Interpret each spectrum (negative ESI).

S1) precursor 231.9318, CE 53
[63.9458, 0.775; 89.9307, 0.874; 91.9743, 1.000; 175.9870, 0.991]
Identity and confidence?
Reads as inorganic or metal-containing ion. Elutes at 19.4 min.

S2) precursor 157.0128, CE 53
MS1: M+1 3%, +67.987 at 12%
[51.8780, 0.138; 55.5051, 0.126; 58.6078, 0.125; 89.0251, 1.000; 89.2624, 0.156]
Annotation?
Tentative composition C5H2N4NaO-. This ion alone may not settle the call. Much of the strong signal is not assigned to this ion. Elutes at 18.7 min.

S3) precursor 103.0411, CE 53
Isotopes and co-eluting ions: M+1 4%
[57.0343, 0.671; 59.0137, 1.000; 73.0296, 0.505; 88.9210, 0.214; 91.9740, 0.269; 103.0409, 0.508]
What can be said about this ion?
No confident formula. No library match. Elutes at 18.8 min.

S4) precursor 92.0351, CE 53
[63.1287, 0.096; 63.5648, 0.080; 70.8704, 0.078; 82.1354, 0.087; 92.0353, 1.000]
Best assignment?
Tentative composition C2H6NO3-. A better scan would help confirm this. Elutes at 19.2 min.

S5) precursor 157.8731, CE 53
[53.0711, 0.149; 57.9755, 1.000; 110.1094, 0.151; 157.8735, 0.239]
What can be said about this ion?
Reads as inorganic or metal-containing ion. A better scan would help confirm this. Elutes at 18.7 min.

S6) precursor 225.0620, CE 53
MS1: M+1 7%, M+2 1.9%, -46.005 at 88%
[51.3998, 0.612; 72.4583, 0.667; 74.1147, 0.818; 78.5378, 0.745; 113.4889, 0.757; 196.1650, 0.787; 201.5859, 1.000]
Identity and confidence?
Tentative composition C8H9N4O4-. This ion alone may not settle the call. Much of the strong signal is not assigned to this ion. Elutes at 18.7 min.

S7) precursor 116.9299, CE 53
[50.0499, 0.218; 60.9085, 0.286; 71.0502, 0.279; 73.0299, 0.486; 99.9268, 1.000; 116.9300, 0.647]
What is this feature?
Reads as inorganic or metal-containing ion. A better scan would help confirm this. The spectrum may be mixed. Elutes at 18.9 min.

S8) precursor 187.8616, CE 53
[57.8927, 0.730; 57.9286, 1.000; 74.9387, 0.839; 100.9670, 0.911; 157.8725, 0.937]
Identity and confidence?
Reads as inorganic or metal-containing ion. Elutes at 18.8 min.

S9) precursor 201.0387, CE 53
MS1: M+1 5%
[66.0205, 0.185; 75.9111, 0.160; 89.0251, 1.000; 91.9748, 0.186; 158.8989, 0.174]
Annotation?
Tentative composition C7H6N4NaO2-. This ion alone may not settle the call. Elutes at 18.7 min.

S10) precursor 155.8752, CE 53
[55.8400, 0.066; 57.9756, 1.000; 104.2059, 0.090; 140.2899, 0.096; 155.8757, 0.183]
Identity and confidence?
Reads as inorganic or metal-containing ion. A better scan would help confirm this. Elutes at 18.8 min.

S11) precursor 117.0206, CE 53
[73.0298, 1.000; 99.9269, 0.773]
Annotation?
Tentative composition C5HN4-. This ion alone may not settle the call. The spectrum may be mixed. Elutes at 19.4 min.

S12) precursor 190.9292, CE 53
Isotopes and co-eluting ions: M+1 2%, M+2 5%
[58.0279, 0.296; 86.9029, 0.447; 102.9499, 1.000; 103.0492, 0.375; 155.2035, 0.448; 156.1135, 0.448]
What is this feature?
Reads as inorganic or metal-containing ion. A better scan would help confirm this. Elutes at 18.8 min.

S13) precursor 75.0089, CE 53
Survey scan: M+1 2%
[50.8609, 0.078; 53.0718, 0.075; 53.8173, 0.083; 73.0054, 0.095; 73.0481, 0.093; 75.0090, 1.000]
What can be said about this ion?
Ion formula C2H3O3-; adduct and structure open. A better scan would help confirm this. Elutes at 18.8 min.

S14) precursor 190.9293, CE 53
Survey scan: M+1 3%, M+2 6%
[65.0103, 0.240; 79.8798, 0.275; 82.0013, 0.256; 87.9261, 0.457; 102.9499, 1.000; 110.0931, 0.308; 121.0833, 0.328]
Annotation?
Reads as inorganic or metal-containing ion. A better scan would help confirm this. Elutes at 19.2 min.

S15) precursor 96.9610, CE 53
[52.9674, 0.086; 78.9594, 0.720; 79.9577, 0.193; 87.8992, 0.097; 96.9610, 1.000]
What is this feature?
Reads as inorganic or metal-containing ion. Elutes at 19.3 min.

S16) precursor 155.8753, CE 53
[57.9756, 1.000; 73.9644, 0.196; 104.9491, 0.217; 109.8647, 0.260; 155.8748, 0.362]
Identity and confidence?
Reads as inorganic or metal-containing ion. Elutes at 19.2 min.

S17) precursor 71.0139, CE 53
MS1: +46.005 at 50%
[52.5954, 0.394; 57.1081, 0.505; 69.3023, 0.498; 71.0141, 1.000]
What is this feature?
Tentative composition C3H3O2-. This ion alone may not settle the call. Much of the strong signal is not assigned to this ion. Elutes at 19.3 min.

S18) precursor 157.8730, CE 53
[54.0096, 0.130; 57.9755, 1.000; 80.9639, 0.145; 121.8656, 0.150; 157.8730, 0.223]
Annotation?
Reads as inorganic or metal-containing ion. Elutes at 19.1 min.

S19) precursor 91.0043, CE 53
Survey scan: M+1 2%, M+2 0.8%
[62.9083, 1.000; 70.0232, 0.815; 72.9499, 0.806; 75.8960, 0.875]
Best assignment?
Reads as inorganic or metal-containing ion. Elutes at 18.7 min.

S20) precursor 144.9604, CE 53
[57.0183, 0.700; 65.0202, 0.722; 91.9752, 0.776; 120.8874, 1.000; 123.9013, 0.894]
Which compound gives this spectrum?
Reads as inorganic or metal-containing ion. The spectrum may be mixed. Elutes at 19.4 min.

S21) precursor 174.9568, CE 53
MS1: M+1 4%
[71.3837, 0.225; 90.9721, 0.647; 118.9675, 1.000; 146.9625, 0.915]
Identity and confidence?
Probably not a sample metabolite as such: calcium adduct ion, CaC3H3O6-. Elutes at 19.0 min.

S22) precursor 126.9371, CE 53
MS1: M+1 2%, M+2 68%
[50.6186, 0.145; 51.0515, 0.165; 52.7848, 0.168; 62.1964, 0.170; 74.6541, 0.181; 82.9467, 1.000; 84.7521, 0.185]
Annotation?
Reads as inorganic or metal-containing ion. A better scan would help confirm this. Elutes at 19.3 min.

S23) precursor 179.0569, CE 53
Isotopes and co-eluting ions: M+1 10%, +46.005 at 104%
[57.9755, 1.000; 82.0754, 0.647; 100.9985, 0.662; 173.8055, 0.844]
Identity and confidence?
Tentative composition C7H7N4O2-. Much of the strong signal is not assigned to this ion. Elutes at 18.9 min.

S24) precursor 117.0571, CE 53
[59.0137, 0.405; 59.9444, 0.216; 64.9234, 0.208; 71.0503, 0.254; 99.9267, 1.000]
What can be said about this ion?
No confident formula. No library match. The spectrum may be mixed. Elutes at 18.9 min.

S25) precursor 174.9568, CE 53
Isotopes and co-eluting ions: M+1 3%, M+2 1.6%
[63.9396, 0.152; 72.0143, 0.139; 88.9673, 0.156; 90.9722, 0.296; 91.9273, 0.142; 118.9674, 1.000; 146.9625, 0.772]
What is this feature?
Probably not a sample metabolite as such: calcium adduct ion, CaC3H3O6-. Elutes at 19.4 min.

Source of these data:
Species: Rattus norvegicus
Acquired on: Thermo Q Exactive Orbitrap
Preparation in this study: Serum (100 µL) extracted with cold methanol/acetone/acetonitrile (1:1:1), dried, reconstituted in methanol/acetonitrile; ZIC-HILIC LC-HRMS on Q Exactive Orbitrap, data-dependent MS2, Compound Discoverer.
Study design: Untargeted serum metabolomics of rats tested the effect of chronic social isolation, a depression model, and of chronic fluoxetine treatment. Group-housed control and isolated rats received fluoxetine or saline vehicle for 3 weeks.
Run details: treatment: fluoxetine; dose: 15 mg/kg/day; health: chronic social isolation (depression model); material: serum; time: 3 weeks treatment
Dataset: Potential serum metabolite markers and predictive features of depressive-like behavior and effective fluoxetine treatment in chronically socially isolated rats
